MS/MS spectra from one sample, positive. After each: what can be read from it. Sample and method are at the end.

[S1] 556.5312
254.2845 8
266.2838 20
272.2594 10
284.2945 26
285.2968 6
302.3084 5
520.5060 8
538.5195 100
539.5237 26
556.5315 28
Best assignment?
Probably Cer 34:0;O3, C34H69NO4, as [M+H]+. tR 8.7 min.
Assigned peaks: 266.2838 = C18H36N+; 284.2945 = C18H38NO+; 520.5060 = C34H66NO2+ (loss of 2 H2O); 538.5195 = C34H68NO3+ (loss of H2O); 556.5315 = C34H70NO4+ (precursor)

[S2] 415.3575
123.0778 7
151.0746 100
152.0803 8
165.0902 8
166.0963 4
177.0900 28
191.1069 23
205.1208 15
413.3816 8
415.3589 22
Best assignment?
Best ion formula, uncertain: C28H47O2+. Class: Prenol lipids. tR 8.2 min.
Candidates for C28H46O2 [M+H]+, with the chance of each: CC(C)=CCCC(C)CCCC(C)CCCC1(C)CCc2cc(O)c(C)c(C)c2O1 25%; CC(C)=CCCC(C)CCCC(C)CCCC1(C)CCc2c(C)c(O)cc(C)c2O1 13%; something else 62%
Assigned peaks: 151.0746 = C9H11O2+; 165.0902 = C10H13O2+; 177.0900 = C11H13O2+; 191.1069 = C12H15O2+; 205.1208 = C13H17O2+; 415.3589 = C28H47O2+ (precursor)

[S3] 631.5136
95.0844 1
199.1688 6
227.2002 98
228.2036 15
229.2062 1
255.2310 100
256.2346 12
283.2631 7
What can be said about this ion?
Ranked ion formulas (unconfirmed): C36H71O8+ 0.80. The first would be C36H70O8 as [M+H]+. If C36H71O8+: peaks explained: 283.2631 C18H35O2+, 255.2310 C16H31O2+, 227.2002 C14H27O2+, 199.1688 C12H23O2+. tR 8.3 min.

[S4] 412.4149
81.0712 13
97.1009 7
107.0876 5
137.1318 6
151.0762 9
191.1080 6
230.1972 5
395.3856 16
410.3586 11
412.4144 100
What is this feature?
Best ion formula, uncertain: C26H54NO2+. tR 8.3 min.

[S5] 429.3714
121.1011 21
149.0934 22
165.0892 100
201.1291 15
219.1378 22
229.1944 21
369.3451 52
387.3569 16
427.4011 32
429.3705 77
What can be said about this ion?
Ion formula C29H49O2+; adduct and structure open. This scan alone may not settle the call. Some main peaks are unassigned, so the spectrum may be mixed. tR 8.9 min.

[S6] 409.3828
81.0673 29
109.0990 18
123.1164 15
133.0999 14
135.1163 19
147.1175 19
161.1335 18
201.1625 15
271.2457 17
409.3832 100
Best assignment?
Ion formula C30H49+; adduct and structure open. tR 8.3 min.

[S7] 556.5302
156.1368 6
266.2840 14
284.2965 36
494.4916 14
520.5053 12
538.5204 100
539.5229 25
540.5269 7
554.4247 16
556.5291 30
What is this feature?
Ion formula C34H70NO4+; adduct and structure open. This scan alone may not settle the call. tR 8.7 min.

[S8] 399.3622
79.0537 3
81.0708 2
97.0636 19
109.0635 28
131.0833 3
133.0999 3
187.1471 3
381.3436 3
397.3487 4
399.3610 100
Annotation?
Likely formula C28H46O ([M+H]+, ion C28H47O+). Class: Steroids and steroid derivatives. This scan alone may not settle the call. tR 8.9 min.
Candidates for C28H46O [M+H]+, with the chance of each: CCC(C)CCCC(C)C1CCC2C3CCC4=CC(=O)CCC4(C)C3CCC12C 17%; campest-4-en-3-one, CC(C)C(C)CCC(C)C1CCC2C3CCC4=CC(=O)CCC4(C)C3CCC12C 11%; CC(C)CCCC(C)C1CCC2C3C(C)CC4=CC(=O)CCC4(C)C3CCC12C 4%; CCC(CCCC(C)C)C1CCC2C3CCC4=CC(=O)CCC4(C)C3CCC12C 3%; something else 65%
Assigned peaks: 79.0537 = C6H7+; 97.0636 = C6H9O+; 109.0635 = C7H9O+; 133.0999 = C10H13+; 187.1471 = C14H19+; 399.3610 = C28H47O+ (precursor)

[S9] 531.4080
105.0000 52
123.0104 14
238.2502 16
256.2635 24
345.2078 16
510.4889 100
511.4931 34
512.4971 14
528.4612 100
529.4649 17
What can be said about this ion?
Best ion formula, uncertain: C30H59O5S+. Some main peaks are unassigned, so the spectrum may be mixed. tR 8.0 min.

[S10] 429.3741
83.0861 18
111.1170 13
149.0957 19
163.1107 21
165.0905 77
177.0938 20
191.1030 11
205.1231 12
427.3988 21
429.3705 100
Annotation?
Ion formula C29H49O2+; adduct and structure open. This scan alone may not settle the call. tR 8.9 min.
Assigned peaks: 83.0861 = C6H11+; 111.1170 = C8H15+; 149.0957 = C10H13O+; 163.1107 = C11H15O+; 165.0905 = C10H13O2+; 429.3705 = C29H49O2+ (precursor)

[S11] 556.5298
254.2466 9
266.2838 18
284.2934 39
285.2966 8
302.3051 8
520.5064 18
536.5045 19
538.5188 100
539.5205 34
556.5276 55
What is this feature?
Probably Cer 34:0;O3, C34H69NO4, as [M+H]+. tR 8.2 min.
Assigned peaks: 254.2466 = C16H32NO+; 266.2838 = C18H36N+; 284.2934 = C18H38NO+; 302.3051 = C18H40NO2+; 520.5064 = C34H66NO2+ (loss of 2 H2O); 538.5188 = C34H68NO3+ (loss of H2O); 556.5276 = C34H70NO4+ (precursor)

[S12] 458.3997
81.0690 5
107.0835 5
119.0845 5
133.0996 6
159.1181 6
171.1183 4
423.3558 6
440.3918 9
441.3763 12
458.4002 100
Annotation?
Best ion formula, uncertain: C30H52NO2+. This scan alone may not settle the call. tR 8.4 min.

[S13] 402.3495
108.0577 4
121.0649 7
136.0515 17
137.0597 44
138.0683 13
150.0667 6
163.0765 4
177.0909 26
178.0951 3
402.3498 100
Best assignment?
Ranked ion formulas (unconfirmed): C23H49NO2P+ 0.10. Fragments with one fitting formula: 137.0597 C8H9O2+, 121.0649 C8H9O+. tR 8.5 min.

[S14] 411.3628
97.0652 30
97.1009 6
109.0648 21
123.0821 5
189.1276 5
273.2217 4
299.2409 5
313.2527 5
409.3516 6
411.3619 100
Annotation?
Likely formula C29H46O ([M+H]+, ion C29H47O+). This scan alone may not settle the call. tR 8.7 min.
Candidates for C29H46O [M+H]+, with the chance of each: Stigmasta-4,22-dien-3-one, CCC(C=CC(C)C1CCC2C3CCC4=CC(=O)CCC4(C)C3CCC12C)C(C)C 10%; C=C(CCC(C)C1CCC2C3CCC4=CC(=O)CCC4(C)C3CCC12C)C(C)(C)C 5%; C=C(C)C(C)(C)CCC(C)C1CCC2C3CCC4=CC(=O)CCC4(C)C3CCC12C 5%; C=C(CCC(C)C1CCC2C3CCC4=CC(=O)CCC4(C)C3CCC12C)C(C)CC 3%; something else 77%
Assigned peaks: 97.0652 = C6H9O+; 97.1009 = C7H13+; 109.0648 = C7H9O+; 189.1276 = C13H17O+; 313.2527 = C22H33O+ (loss of C7H14); 411.3619 = C29H47O+ (precursor)

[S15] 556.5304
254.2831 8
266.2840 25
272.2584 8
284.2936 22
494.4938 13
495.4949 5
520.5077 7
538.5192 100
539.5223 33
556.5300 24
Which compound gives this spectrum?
Probably Cer 34:0;O3, C34H69NO4, as [M+H]+. tR 8.7 min.
Assigned peaks: 254.2831 = C17H36N+; 266.2840 = C18H36N+; 272.2584 = C16H34NO2+; 284.2936 = C18H38NO+; 520.5077 = C34H66NO2+ (loss of 2 H2O); 538.5192 = C34H68NO3+ (loss of H2O); 556.5300 = C34H70NO4+ (precursor)

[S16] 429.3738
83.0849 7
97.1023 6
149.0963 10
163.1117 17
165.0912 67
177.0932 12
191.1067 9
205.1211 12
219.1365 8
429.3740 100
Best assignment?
Fragments with one fitting formula: 163.1117 C11H15O+, 149.0963 C10H13O+, 83.0849 C6H11+. tR 8.8 min.

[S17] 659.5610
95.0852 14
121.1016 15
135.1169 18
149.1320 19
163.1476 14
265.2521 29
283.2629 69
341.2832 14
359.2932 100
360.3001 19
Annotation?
Likely formula C42H74O5 ([M+H]+, ion C42H75O5+). tR 8.7 min.
Assigned peaks: 95.0852 = C7H11+; 121.1016 = C9H13+; 135.1169 = C10H15+; 149.1320 = C11H17+; 163.1476 = C12H19+; 265.2521 = C18H33O+; 283.2629 = C18H35O2+; 341.2832 = C24H37O+; 359.2932 = C24H39O2+; 360.3001 = C24H40O2+•

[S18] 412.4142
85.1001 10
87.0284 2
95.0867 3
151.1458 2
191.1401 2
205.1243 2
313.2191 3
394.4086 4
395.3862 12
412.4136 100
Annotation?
Ion formula C26H54NO2+; adduct and structure open. tR 8.2 min.

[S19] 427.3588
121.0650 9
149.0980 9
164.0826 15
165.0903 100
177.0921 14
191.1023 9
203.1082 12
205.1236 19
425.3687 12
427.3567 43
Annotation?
Best ion formula, uncertain: C29H47O2+. This scan alone may not settle the call. tR 8.6 min.
Candidates for C29H46O2 [M+H]+, with the chance of each: CC(C)=CCCC(C)=CCCC(C)CCCC1(C)CCc2c(C)c(O)c(C)c(C)c2O1 39%; something else 61%
Assigned peaks: 121.0650 = C8H9O+; 164.0826 = C10H12O2+•; 165.0903 = C10H13O2+; 427.3567 = C29H47O2+ (precursor)

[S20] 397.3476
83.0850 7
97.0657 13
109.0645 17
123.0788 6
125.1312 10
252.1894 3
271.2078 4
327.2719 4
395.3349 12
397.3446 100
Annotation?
Best ion formula, uncertain: C28H45O+. This scan alone may not settle the call. tR 8.6 min.

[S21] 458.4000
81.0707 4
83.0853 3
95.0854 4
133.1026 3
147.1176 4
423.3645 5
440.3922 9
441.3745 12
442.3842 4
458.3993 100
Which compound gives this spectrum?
Best ion formula, uncertain: C30H52NO2+. This scan alone may not settle the call. tR 8.4 min.

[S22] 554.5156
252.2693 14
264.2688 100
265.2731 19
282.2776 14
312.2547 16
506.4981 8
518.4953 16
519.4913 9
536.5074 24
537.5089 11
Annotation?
Likely formula C34H67NO4 ([M+H]+, ion C34H68NO4+). This scan alone may not settle the call. tR 8.4 min.
Assigned peaks: 264.2688 = C18H34N+; 282.2776 = C18H36NO+

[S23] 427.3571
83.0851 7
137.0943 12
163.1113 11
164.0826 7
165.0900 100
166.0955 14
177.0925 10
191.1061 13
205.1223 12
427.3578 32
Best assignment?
Likely formula C29H46O2 ([M+H]+, ion C29H47O2+). Class: Prenol lipids. tR 8.6 min.
Candidates for C29H46O2 [M+H]+, with the chance of each: CC(C)=CCCC(C)=CCCC(C)CCCC1(C)CCc2c(C)c(O)c(C)c(C)c2O1 45%; C=CC(C(C)CCC=C(C)CCCC(C)C)C1(C)CCc2c(C)c(O)c(C)c(C)c2O1 7%; CC(C)=CCCC(C)=CCCC(C)=CCCC(C)CCc1c(C)c(O)c(C)c(C)c1O 6%; something else 42%
Assigned peaks: 83.0851 = C6H11+; 163.1113 = C11H15O+; 165.0900 = C10H13O2+; 191.1061 = C12H15O2+; 205.1223 = C13H17O2+; 427.3578 = C29H47O2+ (precursor)

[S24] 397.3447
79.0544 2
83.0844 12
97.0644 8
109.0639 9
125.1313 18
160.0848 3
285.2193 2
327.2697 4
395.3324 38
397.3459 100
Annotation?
Likely formula C28H44O ([M+H]+, ion C28H45O+). Class: Steroids and steroid derivatives. This scan alone may not settle the call. tR 8.6 min.
Candidates for C28H44O [M+H]+, with the chance of each: CC(C)C(C)C=CC(C)C1CCC2C3CCC4=CC(=O)CCC4(C)C3CCC12C 37%; CCC(C=CCC1CCC2C3CCC4=CC(=O)CCC4(C)C3CCC12C)C(C)C 5%; CC(C)=CCCC(C)(C)C1CCC2C3CCC4=CC(=O)CCC4(C)C3CCC21C 3%; something else 55%
Assigned peaks: 79.0544 = C6H7+; 83.0844 = C6H11+; 97.0644 = C6H9O+; 109.0639 = C7H9O+; 125.1313 = C9H17+; 285.2193 = C20H29O+; 397.3459 = C28H45O+ (precursor)

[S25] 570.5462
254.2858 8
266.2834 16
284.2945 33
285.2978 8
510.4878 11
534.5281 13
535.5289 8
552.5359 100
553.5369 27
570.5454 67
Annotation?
Ion formula C35H72NO4+; adduct and structure open. tR 8.4 min.

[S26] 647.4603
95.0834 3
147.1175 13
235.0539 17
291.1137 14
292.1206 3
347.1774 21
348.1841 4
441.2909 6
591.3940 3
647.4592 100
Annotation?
Tentatively Irgafos 168, CC(C)(C)c1ccc(OP(Oc2ccc(C(C)(C)C)cc2C(C)(C)C)Oc2ccc(C(C)(C)C)cc2C(C)(C)C)c(C(C)(C)C)c1 (C42H63O3P, [M+H]+). Class: Benzene and substituted derivatives. tR 9.0 min.
Candidates for C42H63O3P [M+H]+, with the chance of each: Irgafos 168, CC(C)(C)c1ccc(OP(Oc2ccc(C(C)(C)C)cc2C(C)(C)C)Oc2ccc(C(C)(C)C)cc2C(C)(C)C)c(C(C)(C)C)c1 66%; tris[2-tert-butyl-4-(2-methylpropyl)phenyl] phosphite, CC(C)Cc1ccc(OP(Oc2ccc(CC(C)C)cc2C(C)(C)C)Oc2ccc(CC(C)C)cc2C(C)(C)C)c(C(C)(C)C)c1 3%; something else 31%
Assigned peaks: 291.1137 = C16H20O3P+; 292.1206 = C16H21O3P+•; 348.1841 = C20H29O3P+•; 591.3940 = C38H56O3P+ (loss of C4H8); 647.4592 = C42H64O3P+ (precursor)

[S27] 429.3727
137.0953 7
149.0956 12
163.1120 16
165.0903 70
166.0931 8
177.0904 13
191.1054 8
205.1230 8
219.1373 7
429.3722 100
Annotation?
Likely formula C29H48O2 ([M+H]+, ion C29H49O2+). Class: Prenol lipids. tR 8.1 min.
Candidates for C29H48O2 [M+H]+, with the chance of each: C=C(C)CCCC(C)CCCC(C)CCCC1(C)CCc2c(C)c(O)c(C)c(C)c2O1 30%; C=C(C)C(CCC(C)CCCC(C)C)CCC1(C)CCc2c(C)c(O)c(C)c(C)c2O1 3%; something else 67%
Assigned peaks: 137.0953 = C9H13O+; 149.0956 = C10H13O+; 163.1120 = C11H15O+; 165.0903 = C10H13O2+; 177.0904 = C11H13O2+; 191.1054 = C12H15O2+; 219.1373 = C14H19O2+; 429.3722 = C29H49O2+ (precursor)

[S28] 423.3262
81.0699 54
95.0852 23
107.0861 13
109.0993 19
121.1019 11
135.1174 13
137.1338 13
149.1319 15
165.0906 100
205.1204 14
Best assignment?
Likely formula C29H44O3 ([M+H-H2O]+, ion C29H43O2+). This scan alone may not settle the call. tR 8.0 min.
Candidates, with the chance of each: Vatiquinone, CC(C)=CCCC(C)=CCCC(C)=CCCC(C)(O)CCC1=C(C)C(=O)C(C)=C(C)C1=O as [M+H-H2O]+ 38%; C=CC1CC(=O)C(CC=C(C)CCC=C(C)CCC=C(C)CCC=C(C)C)=C(C)C1=O as [M+H]+ 3%; something else 59%
Assigned peaks: 81.0699 = C6H9+; 95.0852 = C7H11+; 107.0861 = C8H11+; 149.1319 = C11H17+; 165.0906 = C10H13O2+

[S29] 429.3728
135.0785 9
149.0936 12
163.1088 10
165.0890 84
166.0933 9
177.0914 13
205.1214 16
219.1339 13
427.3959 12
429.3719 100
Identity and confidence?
Ion formula C29H49O2+; adduct and structure open. Some main peaks are unassigned, so the spectrum may be mixed. tR 8.9 min.

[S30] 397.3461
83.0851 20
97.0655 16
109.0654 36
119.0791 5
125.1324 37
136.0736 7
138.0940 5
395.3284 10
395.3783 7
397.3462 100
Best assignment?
Likely formula C28H44O ([M+H]+, ion C28H45O+). Class: Steroids and steroid derivatives. tR 8.6 min.
Candidates for C28H44O [M+H]+, with the chance of each: C=CC(C)CCCC(C)C1CCC2C3CCC4=CC(=O)CCC4(C)C3CCC12C 13%; CC(C)C(C)C=CC(C)C1CCC2C3CCC4=CC(=O)CCC4(C)C3CCC12C 13%; CC(C)=C(C)CCC(C)C1CCC2C3CCC4=CC(=O)CCC4(C)C3CCC12C 7%; C=C(C)C(C)CCC(C)C1CCC2C3CCC4=CC(=O)CCC4(C)C3CCC12C 6%; Ergosta-4,24(28)-dien-3-one, C=C(CCC(C)C1CCC2C3CCC4=CC(=O)CCC4(C)C3CCC12C)C(C)C 4%; something else 57%
Assigned peaks: 83.0851 = C6H11+; 109.0654 = C7H9O+; 125.1324 = C9H17+; 397.3462 = C28H45O+ (precursor)

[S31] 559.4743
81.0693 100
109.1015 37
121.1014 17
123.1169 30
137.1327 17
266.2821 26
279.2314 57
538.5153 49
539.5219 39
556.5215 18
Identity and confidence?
Best ion formula, uncertain: C36H63O4+. This scan alone may not settle the call. tR 8.6 min.
Assigned peaks: 81.0693 = C6H9+; 109.1015 = C8H13+; 121.1014 = C9H13+; 123.1169 = C9H15+; 137.1327 = C10H17+; 279.2314 = C18H31O2+

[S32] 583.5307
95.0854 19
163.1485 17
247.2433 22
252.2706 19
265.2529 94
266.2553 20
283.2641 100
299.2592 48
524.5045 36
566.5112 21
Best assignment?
Ion formula C36H71O5+; adduct and structure open. This scan alone may not settle the call. tR 8.4 min.

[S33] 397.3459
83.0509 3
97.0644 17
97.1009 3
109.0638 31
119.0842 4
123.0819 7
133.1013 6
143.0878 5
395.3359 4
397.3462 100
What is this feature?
Likely formula C28H44O ([M+H]+, ion C28H45O+). tR 8.3 min.
Candidates for C28H44O [M+H]+, with the chance of each: C=CC(C)CCCC(C)C1CCC2C3CCC4=CC(=O)CCC4(C)C3CCC12C 15%; CC(C)=C(C)CCC(C)C1CCC2C3CCC4=CC(=O)CCC4(C)C3CCC12C 11%; C=C(C)C(C)CCC(C)C1CCC2C3CCC4=CC(=O)CCC4(C)C3CCC12C 7%; CC(C)C(C)C=CC(C)C1CCC2C3CCC4=CC(=O)CCC4(C)C3CCC12C 6%; CC(C)=CCCC(C)(C)C1CCC2C3CCC4=CC(=O)CCC4(C)C3CCC21C 3%; something else 58%
Assigned peaks: 97.0644 = C6H9O+; 97.1009 = C7H13+; 109.0638 = C7H9O+; 119.0842 = C9H11+; 133.1013 = C10H13+; 397.3462 = C28H45O+ (precursor)

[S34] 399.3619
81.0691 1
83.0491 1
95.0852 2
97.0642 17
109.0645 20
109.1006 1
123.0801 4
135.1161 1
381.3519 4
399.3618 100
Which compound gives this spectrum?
Tentatively campest-4-en-3-one, CC(C)C(C)CCC(C)C1CCC2C3CCC4=CC(=O)CCC4(C)C3CCC12C (C28H46O, [M+H]+). Class: Steroids and steroid derivatives. tR 8.9 min.
Candidates for C28H46O [M+H]+, with the chance of each: campest-4-en-3-one, CC(C)C(C)CCC(C)C1CCC2C3CCC4=CC(=O)CCC4(C)C3CCC12C 69%; CCC(C)CCCC(C)C1CCC2C3CCC4=CC(=O)CCC4(C)C3CCC12C 3%; something else 28%
Assigned peaks: 81.0691 = C6H9+; 83.0491 = C5H7O+; 95.0852 = C7H11+; 97.0642 = C6H9O+; 109.0645 = C7H9O+; 109.1006 = C8H13+; 123.0801 = C8H11O+; 135.1161 = C10H15+; 381.3519 = C28H45+ (loss of H2O); 399.3618 = C28H47O+ (precursor)

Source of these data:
Organism or sample type: Homo sapiens
Instrument: maXis
Treatment: diet with more than 30 types of plants
Method: maXis QTOF LC-MS
Title: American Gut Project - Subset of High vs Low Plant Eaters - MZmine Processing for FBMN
